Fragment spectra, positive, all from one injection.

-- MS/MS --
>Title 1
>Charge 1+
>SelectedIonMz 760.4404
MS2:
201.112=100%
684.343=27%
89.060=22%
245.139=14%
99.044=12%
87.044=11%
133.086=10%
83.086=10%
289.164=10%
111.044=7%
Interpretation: Low-mass fragments fit 133.086 C6H13O3+, 111.044 C6H7O2+, 99.044 C5H7O2+, 89.060 C4H9O2+, 87.044 C4H7O2+, 83.086 C6H11+. Often a marker: 89.060 (polyethylene glycol unit); isomers are possible. Elutes at 197 s.

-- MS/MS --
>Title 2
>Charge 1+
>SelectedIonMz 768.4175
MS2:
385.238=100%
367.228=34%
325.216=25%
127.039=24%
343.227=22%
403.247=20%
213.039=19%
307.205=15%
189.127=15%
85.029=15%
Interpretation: Low-mass fragments fit 127.039 C6H7O3+, 85.029 C4H5O2+. Elutes at 200 s.

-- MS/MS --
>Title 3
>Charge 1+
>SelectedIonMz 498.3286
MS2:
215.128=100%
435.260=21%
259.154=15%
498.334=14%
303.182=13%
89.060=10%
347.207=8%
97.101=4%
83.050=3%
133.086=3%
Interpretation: C23H48NO10+; most likely C23H44O10 as [M+NH4]+. No structure assigned. Elutes at 199 s.
Peaks: 435.260 C21H39O9+ (loss of C2H9NO) | 259.154 C13H23O5+ | 215.128 C11H19O4+ | 89.060 C4H9O2+

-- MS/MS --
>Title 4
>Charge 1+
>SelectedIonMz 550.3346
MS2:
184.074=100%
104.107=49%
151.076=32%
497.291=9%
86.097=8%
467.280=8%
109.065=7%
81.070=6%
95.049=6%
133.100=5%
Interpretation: Low-mass fragments fit 151.076 C9H11O2+, 109.065 C7H9O+, 104.107 C5H14NO+, 95.049 C6H7O+, 86.097 C5H12N+, 81.070 C6H9+. Often a marker: 104.107 (choline); isomers are possible. Elutes at 201 s.

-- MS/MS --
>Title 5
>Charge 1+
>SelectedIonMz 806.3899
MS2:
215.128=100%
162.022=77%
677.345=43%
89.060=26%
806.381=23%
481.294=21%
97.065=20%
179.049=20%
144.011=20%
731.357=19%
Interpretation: Neutral losses: C2H5NO2 to 731.357, C5H7NO3 to 677.345. Low-mass fragments fit 97.065 C6H9O+, 89.060 C4H9O2+. Often a marker: 89.060 (polyethylene glycol unit); isomers are possible. Elutes at 197 s.

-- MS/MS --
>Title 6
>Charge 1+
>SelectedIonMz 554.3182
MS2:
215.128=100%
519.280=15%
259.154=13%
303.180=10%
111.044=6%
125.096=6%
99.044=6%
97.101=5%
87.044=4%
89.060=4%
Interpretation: C25H48NO12+; most likely C25H44O12 as [M+NH4]+. No structure assigned. Likely class: Carboxylic acids and derivatives. Elutes at 199 s.
Peaks: 519.280 C25H43O11+ (loss of H2O + NH3) | 303.180 C15H27O6+ | 259.154 C13H23O5+ | 215.128 C11H19O4+ | 125.096 C8H13O+ | 111.044 C6H7O2+ | 99.044 C5H7O2+ | 97.101 C7H13+ | 87.044 C4H7O2+

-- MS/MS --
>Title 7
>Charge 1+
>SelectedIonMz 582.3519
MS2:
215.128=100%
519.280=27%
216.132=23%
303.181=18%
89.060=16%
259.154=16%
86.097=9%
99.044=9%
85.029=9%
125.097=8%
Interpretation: C27H52NO12+; most likely C27H48O12 as [M+NH4]+. No structure assigned. Elutes at 200 s.
Peaks: 519.280 C25H43O11+ (loss of C2H9NO) | 303.181 C15H27O6+ | 259.154 C13H23O5+ | 215.128 C11H19O4+ | 125.097 C8H13O+ | 99.044 C5H7O2+ | 89.060 C4H9O2+ | 85.029 C4H5O2+

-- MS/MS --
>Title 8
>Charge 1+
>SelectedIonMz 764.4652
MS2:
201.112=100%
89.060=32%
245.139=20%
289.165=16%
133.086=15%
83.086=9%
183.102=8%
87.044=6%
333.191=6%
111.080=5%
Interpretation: C34H70NO17+; most likely C34H66O17 as [M+NH4]+. No structure assigned. Elutes at 201 s.
Peaks: 333.191 C16H29O7+ | 289.165 C14H25O6+ | 245.139 C12H21O5+ | 201.112 C10H17O4+ | 183.102 C10H15O3+ | 133.086 C6H13O3+ | 111.080 C7H11O+ | 89.060 C4H9O2+ | 87.044 C4H7O2+ | 83.086 C6H11+
Possible structures for C34H66O17 [M+NH4]+ (probability): 15% O=C(O)CCCCCCC(=O)OCCOCCOCCOCCOCCOCCOCCOCCOCCOCCOCCOCCOCCO (in silico) | 85% not listed

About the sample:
Species: Cucumis melo
MS platform: Q Exactive
Preparation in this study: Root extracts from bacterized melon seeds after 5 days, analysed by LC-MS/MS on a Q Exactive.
Setting: root position: inicio
Treatment: uninoculated control
Time: 5 days
Material: seed root
Dataset: Bacterized roots 3
Repository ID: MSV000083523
